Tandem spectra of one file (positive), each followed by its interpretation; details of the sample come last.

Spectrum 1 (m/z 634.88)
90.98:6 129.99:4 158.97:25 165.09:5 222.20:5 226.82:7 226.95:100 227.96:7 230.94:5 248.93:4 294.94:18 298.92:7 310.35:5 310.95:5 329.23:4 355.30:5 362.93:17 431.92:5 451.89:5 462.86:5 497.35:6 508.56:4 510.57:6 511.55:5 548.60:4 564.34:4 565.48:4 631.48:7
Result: Reads as inorganic or metal-containing ion. Elutes at 11.4 min.

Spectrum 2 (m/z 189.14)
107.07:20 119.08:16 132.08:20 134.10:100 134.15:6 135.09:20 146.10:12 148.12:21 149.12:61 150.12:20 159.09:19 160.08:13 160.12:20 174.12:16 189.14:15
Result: Tentative composition C12H17N2+. This scan alone may not settle the call. Elutes at 11.5 min.

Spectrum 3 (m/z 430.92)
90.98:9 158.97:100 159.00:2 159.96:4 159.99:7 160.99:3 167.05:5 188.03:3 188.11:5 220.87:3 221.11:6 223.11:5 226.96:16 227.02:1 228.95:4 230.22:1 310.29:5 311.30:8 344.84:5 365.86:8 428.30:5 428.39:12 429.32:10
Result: Reads as inorganic or metal-containing ion. Elutes at 11.5 min.

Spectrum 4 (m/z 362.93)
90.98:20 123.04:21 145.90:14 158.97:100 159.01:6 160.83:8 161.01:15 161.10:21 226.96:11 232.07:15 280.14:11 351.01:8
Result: Reads as inorganic or metal-containing ion. This scan alone may not settle the call. Elutes at 11.6 min.

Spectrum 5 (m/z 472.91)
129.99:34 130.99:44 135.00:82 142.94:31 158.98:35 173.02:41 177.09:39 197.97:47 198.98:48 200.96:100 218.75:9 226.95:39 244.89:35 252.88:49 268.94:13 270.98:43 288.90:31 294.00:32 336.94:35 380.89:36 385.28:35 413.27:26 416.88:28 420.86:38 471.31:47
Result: Reads as inorganic or metal-containing ion. Elutes at 11.6 min.

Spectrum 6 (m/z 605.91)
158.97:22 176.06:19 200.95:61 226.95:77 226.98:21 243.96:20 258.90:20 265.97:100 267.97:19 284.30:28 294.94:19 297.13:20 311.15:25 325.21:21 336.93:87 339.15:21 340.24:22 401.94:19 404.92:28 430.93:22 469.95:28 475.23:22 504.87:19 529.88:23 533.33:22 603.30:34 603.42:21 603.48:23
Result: Reads as inorganic or metal-containing ion. Elutes at 11.7 min.

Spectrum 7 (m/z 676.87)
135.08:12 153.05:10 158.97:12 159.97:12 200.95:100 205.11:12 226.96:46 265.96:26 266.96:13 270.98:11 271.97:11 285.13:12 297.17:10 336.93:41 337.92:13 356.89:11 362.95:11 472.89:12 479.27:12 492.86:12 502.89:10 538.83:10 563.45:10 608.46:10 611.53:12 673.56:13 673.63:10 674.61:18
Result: Reads as inorganic or metal-containing ion. Elutes at 11.7 min.

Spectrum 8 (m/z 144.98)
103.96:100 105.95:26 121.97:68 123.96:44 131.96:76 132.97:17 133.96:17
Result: Reads as inorganic or metal-containing ion. Elutes at 11.8 min.

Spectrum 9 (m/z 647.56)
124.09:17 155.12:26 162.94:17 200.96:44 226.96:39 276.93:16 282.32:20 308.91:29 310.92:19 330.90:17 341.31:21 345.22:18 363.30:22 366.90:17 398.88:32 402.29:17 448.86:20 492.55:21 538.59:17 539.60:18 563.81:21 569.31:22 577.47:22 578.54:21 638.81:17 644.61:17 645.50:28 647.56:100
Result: Reads as inorganic or metal-containing ion. Elutes at 11.8 min.

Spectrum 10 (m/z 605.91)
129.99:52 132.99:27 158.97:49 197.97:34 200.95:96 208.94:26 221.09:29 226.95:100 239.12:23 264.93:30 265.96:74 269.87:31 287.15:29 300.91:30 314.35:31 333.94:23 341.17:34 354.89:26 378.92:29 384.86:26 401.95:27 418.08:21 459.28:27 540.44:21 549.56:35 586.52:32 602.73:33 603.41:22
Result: Reads as inorganic or metal-containing ion. Elutes at 11.8 min.

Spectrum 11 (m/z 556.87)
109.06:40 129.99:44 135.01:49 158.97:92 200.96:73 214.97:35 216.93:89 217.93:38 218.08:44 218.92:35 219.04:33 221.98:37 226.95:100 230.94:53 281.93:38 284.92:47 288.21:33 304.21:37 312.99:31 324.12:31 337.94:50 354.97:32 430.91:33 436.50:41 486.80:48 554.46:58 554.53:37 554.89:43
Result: Reads as inorganic or metal-containing ion. Elutes at 11.9 min.

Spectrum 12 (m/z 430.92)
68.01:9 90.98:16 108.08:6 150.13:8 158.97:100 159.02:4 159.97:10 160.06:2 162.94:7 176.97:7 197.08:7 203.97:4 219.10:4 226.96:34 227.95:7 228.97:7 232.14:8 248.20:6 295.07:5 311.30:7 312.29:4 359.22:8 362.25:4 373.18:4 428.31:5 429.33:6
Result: Reads as inorganic or metal-containing ion. Elutes at 12.0 min.

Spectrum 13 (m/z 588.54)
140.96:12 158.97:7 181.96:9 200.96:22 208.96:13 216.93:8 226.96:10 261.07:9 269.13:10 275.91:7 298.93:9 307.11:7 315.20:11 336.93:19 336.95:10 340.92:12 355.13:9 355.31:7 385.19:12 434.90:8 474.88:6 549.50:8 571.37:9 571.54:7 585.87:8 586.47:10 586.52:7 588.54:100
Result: Reads as inorganic or metal-containing ion. Elutes at 12.1 min.

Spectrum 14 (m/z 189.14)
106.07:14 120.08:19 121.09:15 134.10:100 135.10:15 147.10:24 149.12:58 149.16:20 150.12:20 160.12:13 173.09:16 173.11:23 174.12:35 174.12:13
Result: Peaks explained: 173.11 C11H13N2+, 134.10 C9H12N+. C12H17N2+; most likely C12H16N2 as [M+H]+. No structure assigned. Elutes at 12.1 min.
Ranked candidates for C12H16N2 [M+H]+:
0.30 2-(N,2,4,6-tetramethylanilino)acetonitrile, Cc1cc(C)c(N(C)CC#N)c(C)c1
0.70 something else

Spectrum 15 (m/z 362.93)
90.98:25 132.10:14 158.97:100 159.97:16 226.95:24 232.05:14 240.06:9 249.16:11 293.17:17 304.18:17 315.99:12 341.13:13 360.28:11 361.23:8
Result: Reads as inorganic or metal-containing ion. This scan alone may not settle the call. Elutes at 12.1 min.

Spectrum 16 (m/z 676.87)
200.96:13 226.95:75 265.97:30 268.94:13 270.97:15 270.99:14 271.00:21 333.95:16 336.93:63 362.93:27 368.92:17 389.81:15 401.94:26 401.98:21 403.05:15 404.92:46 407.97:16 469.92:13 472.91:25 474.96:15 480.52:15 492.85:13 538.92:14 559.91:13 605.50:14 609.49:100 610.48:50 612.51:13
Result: Reads as inorganic or metal-containing ion. Elutes at 12.3 min.

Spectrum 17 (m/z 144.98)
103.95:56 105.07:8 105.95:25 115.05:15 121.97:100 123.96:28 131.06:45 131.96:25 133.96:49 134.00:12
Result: Reads as inorganic or metal-containing ion. Elutes at 12.3 min.

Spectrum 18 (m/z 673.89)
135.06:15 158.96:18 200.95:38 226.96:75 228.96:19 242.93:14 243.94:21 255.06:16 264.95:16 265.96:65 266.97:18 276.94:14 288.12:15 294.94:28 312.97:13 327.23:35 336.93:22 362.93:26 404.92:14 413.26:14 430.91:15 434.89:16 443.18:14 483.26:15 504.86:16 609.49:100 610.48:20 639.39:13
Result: Reads as inorganic or metal-containing ion. Elutes at 12.4 min.

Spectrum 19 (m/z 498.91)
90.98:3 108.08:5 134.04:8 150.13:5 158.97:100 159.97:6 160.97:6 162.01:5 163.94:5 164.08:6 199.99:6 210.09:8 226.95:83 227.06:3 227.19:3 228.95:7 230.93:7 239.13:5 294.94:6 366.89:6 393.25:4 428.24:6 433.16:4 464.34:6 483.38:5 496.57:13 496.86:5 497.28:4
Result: Reads as inorganic or metal-containing ion. Elutes at 12.4 min.
